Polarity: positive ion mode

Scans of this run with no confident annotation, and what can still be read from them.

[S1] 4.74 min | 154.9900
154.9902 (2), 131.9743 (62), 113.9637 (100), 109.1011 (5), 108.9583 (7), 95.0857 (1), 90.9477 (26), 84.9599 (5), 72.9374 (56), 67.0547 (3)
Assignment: Reads as inorganic or metal-containing ion. Estimated probability 0.80.

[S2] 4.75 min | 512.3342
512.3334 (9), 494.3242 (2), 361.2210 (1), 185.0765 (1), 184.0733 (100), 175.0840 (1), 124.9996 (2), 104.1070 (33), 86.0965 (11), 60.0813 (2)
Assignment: Assigned ions: 184.0733 C5H15NO4P+, 104.1070 C5H14NO+, 86.0965 C5H12N+. A weak lead: LPC 16:0;O, C24H50NO8P, [M+H]+. Estimated probability 0.98.

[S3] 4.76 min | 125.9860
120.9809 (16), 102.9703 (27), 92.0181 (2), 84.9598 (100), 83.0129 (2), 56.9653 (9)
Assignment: Reads as calcium adduct ion (CaC3H4NO2+). Estimated probability 0.65.

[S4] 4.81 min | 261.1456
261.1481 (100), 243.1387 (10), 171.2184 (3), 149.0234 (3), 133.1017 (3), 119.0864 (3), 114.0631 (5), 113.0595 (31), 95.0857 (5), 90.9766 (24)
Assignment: Fragments: 243.1387 C16H19O2+, 113.0595 C6H9O2+, 95.0857 C7H11+. Best ion formula, uncertain: C16H21O3+. Estimated probability 0.63.

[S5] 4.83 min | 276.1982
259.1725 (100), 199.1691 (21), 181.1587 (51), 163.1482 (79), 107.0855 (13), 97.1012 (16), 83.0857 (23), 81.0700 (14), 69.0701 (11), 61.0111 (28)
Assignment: Losses from the precursor: NH3 to 259.1725. Formula candidates: C14H30NO2S+, score 0.57. If right, neutral C14H29NO2S, [M+H]+. Under C14H30NO2S+: fragment formulas: 259.1725 C14H27O2S+, 181.1587 C12H21O+, 163.1482 C12H19+.

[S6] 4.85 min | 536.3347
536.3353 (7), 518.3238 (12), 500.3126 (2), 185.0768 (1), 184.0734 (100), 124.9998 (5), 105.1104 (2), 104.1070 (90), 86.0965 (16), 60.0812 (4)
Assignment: Losses from the precursor: H2O to 518.3238. Fragments: 184.0734 C5H15NO4P+, 104.1070 C5H14NO+, 86.0965 C5H12N+. A weak lead: LPC 18:2;O, C26H50NO8P, [M+H]+. Estimated probability 0.95.

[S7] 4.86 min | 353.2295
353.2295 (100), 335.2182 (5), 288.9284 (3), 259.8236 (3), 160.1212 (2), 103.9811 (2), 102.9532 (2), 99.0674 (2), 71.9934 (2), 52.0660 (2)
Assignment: Losses from the precursor: H2O to 335.2182. Best ion formula, uncertain: C18H34NaO5+. A better scan would help confirm this.

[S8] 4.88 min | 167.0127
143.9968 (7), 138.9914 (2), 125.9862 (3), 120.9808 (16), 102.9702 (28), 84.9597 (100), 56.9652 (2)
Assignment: Reads as inorganic or metal-containing ion. Estimated probability 0.80.

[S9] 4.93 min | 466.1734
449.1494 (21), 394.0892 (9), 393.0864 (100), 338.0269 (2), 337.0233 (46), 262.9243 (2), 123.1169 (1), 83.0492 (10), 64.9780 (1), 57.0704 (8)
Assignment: Fragments with one fitting formula: 83.0492 C5H7O+, 57.0704 C4H9+. Formula candidates: C19H32NO10S+, score 0.41; C26H25N3NaO4+, score 0.27; C21H29N3O7P+, score 0.11.

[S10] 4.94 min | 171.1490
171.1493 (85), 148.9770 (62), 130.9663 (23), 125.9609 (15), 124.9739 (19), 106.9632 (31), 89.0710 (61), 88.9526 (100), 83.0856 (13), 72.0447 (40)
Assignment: Main product ions: 89.0710 C3H9N2O+, 83.0856 C6H11+, 72.0447 C3H6NO+. Likely formula C9H18N2O ([M+H]+, ion C9H19N2O+). Some main peaks are unassigned, so the spectrum may be mixed.

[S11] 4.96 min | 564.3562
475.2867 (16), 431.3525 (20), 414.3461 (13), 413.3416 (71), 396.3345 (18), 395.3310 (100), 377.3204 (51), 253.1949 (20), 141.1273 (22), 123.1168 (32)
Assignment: Peaks explained: 475.2867 C28H43O4S+, 253.1949 C19H25+, 141.1273 C9H17O+, 123.1168 C9H15+. Likely formula C28H50O8S ([M+NH4]+, ion C28H54NO8S+).

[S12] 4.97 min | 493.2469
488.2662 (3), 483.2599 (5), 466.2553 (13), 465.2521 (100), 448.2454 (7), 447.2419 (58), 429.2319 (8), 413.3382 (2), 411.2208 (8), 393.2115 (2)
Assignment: Losses from the precursor: CO to 465.2521, CH2O2 to 447.2419.

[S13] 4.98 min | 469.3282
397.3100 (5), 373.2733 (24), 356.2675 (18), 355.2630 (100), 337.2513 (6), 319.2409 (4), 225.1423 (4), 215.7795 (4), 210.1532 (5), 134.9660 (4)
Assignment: Likely formula C25H41NO6 ([M+NH4]+, ion C25H45N2O6+). A better scan would help confirm this. Estimated probability 0.75.
Candidates for C25H41NO6 [M+NH4]+, with the chance of each: 0.16 CC(CCC(=O)O)C1CCC2C3C(O)CC4CC(OC(N)=O)CCC4(C)C3CC(O)C12C (in silico); 0.84 other

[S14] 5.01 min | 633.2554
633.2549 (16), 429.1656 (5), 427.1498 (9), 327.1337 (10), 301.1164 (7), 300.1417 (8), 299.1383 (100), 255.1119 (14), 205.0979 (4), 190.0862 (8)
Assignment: Best ion formula, uncertain: C33H37N4O9+. Estimated probability 0.66.

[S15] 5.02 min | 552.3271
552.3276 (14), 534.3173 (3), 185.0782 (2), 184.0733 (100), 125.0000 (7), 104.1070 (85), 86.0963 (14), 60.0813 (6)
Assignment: Peaks explained: 184.0733 C5H15NO4P+, 104.1070 C5H14NO+, 86.0963 C5H12N+. A weak lead: LPC 18:2;O2, C26H50NO9P, [M+H]+. Estimated probability 0.91.

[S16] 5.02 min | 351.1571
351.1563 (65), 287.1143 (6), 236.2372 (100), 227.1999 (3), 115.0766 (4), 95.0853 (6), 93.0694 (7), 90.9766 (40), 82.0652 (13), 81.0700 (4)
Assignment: Best ion formula, uncertain: C20H24NaO4+. A better scan would help confirm this. Some main peaks are unassigned, so the spectrum may be mixed.

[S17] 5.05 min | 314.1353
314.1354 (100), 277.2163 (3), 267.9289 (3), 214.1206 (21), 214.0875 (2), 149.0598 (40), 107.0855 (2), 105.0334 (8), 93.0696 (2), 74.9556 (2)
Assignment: Best ion formula, uncertain: C16H21NNaO4+. This ion alone may not settle the call. Estimated probability 0.75.

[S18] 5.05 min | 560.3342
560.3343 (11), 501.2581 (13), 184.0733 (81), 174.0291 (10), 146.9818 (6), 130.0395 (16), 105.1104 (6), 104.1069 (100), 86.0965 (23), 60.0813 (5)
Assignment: Best ion formula, uncertain: C28H51NO8P+. This ion alone may not settle the call. Estimated probability 0.50.

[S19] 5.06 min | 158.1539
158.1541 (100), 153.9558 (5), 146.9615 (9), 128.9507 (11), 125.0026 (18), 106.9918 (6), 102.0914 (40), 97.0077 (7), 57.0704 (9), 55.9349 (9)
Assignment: Losses from the precursor: C4H8 to 102.0914. Fragment formulas: 102.0914 C5H12NO+, 57.0704 C4H9+. Likely formula C9H19NO ([M+H]+, ion C9H20NO+).

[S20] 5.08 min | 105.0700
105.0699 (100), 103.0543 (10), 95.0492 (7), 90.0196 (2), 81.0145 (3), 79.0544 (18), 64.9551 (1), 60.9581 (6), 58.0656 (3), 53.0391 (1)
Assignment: The ion is C8H9+. A better scan would help confirm this.

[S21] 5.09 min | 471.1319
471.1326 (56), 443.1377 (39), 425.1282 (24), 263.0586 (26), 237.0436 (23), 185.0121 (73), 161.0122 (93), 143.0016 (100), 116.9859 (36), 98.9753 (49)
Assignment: Losses from the precursor: CO to 443.1377, CH2O2 to 425.1282.

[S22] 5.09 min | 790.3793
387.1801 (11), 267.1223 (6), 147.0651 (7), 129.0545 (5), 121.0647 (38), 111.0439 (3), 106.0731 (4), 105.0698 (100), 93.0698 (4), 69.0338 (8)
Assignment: Likely formula C22H26O6 ([2M+NH4]+, ion C44H56NO12+). This ion alone may not settle the call. Estimated probability 0.80.

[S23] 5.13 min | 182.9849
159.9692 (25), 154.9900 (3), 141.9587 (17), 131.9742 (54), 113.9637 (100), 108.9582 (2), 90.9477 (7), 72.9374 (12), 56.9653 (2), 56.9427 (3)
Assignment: Reads as inorganic or metal-containing ion. Estimated probability 0.80.

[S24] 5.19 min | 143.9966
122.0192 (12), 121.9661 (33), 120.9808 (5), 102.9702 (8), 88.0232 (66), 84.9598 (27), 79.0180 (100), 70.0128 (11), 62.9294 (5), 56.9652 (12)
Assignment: Reads as inorganic or metal-containing ion. A better scan would help confirm this. Estimated probability 0.78.

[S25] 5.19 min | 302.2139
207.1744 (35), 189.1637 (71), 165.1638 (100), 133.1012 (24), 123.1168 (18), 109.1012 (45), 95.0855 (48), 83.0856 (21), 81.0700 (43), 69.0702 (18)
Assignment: Fragment formulas: 189.1637 C14H21+, 165.1638 C12H21+. Best ion formula, uncertain: C16H32NO2S+. Estimated probability 0.81.

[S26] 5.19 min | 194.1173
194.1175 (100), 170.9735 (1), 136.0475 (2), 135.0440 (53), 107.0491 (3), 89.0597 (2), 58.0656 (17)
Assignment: Losses from the precursor: C3H9N to 135.0440. Tentatively (4-carboxyphenyl)methyl-trimethylazanium, C[N+](C)(C)Cc1ccc(C(=O)O)cc1 (C11H16NO2, [M]+). Estimated probability 0.58.
Candidates for C11H16NO2 [M]+, with the chance of each: 0.58 (4-carboxyphenyl)methyl-trimethylazanium, C[N+](C)(C)Cc1ccc(C(=O)O)cc1; 0.06 (3-carboxyphenyl)methyl-trimethylazanium, C[N+](C)(C)Cc1cccc(C(=O)O)c1; 0.36 other

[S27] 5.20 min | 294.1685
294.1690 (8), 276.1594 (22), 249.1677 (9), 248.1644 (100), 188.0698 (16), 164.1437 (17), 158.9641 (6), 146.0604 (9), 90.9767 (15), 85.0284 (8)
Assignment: Losses from the precursor: CH2O2 to 248.1644. Fragments: 276.1594 C16H22NO3+, 248.1644 C15H22NO2+. Best ion formula, uncertain: C16H24NO4+. Estimated probability 0.59.

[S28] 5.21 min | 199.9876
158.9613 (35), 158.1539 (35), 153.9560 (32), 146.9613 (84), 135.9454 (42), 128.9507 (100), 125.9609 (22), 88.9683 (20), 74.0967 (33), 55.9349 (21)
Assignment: Reads as inorganic or metal-containing ion. Estimated probability 0.80.

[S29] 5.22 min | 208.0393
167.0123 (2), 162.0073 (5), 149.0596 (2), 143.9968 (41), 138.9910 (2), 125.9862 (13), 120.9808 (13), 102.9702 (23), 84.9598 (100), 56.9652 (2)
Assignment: Reads as calcium adduct ion (CaC7H10N3O2+). Estimated probability 0.80.

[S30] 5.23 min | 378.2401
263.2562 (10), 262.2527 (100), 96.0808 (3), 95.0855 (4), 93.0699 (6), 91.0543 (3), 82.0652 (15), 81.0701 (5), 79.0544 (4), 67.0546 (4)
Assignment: Fragments: 93.0699 C7H9+, 82.0652 C5H8N+. The ion is C18H37NO5P+.
